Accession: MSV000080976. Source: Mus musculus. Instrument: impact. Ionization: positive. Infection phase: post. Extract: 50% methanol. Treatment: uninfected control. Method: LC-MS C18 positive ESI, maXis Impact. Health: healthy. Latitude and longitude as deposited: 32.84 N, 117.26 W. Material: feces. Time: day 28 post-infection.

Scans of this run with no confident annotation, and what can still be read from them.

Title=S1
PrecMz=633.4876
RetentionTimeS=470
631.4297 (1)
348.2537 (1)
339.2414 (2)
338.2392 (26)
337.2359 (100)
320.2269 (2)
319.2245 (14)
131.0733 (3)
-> Ranked ion formulas (unconfirmed): C37H65N2O6+ (score 0.11, explains 96%).

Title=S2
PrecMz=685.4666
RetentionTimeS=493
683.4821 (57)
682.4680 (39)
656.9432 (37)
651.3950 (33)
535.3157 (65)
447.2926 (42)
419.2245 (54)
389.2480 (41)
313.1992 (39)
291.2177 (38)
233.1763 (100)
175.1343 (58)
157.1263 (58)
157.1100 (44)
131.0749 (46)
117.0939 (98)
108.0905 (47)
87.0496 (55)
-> Not annotated.

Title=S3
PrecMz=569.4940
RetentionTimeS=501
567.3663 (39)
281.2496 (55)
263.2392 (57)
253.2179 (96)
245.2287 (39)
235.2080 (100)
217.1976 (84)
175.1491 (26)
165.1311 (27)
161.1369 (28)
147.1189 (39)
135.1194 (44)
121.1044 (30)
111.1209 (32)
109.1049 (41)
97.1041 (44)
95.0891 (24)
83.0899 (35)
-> No annotation.

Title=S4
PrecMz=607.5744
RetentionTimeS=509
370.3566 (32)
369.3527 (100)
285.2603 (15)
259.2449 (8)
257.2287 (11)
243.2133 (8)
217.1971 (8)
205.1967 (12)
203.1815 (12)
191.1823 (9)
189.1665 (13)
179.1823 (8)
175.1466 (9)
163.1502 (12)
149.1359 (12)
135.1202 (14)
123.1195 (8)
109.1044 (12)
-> No confident match or formula.

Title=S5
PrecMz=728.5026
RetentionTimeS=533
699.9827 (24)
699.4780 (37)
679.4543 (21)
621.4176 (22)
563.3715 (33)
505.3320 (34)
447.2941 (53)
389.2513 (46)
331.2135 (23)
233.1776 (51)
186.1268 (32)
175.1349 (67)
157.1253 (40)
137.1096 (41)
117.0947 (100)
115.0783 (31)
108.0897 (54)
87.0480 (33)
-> Unassigned.

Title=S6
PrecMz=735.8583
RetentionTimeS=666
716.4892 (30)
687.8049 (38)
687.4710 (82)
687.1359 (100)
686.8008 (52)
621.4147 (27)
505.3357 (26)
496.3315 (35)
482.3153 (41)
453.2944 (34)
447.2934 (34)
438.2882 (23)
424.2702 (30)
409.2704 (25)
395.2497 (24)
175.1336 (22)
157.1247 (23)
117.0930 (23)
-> Unknown.

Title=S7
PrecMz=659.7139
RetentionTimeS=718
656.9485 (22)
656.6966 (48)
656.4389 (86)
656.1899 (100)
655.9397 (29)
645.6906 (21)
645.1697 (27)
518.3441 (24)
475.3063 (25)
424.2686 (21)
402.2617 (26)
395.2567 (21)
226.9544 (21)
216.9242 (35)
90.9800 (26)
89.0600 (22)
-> Likely inorganic or metal-containing ion. A better scan would help confirm this.

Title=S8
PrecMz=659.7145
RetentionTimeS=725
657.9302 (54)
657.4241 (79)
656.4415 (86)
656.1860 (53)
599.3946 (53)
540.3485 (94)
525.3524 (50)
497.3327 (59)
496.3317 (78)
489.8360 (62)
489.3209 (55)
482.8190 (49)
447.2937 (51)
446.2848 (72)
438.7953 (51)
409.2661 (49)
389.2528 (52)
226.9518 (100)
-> Likely inorganic or metal-containing ion. A better scan would help confirm this.

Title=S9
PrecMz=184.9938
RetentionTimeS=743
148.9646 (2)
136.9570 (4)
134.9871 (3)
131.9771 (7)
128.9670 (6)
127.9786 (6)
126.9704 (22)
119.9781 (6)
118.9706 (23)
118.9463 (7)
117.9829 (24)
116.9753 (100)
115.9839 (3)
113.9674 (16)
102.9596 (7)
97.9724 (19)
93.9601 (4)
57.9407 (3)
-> Likely inorganic or metal-containing ion.

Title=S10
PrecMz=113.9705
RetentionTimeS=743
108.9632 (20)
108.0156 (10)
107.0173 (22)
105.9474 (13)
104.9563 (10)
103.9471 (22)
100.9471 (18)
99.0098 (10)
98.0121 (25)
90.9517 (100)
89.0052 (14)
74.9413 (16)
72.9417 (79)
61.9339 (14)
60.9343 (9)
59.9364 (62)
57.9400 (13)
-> Likely inorganic or metal-containing ion.
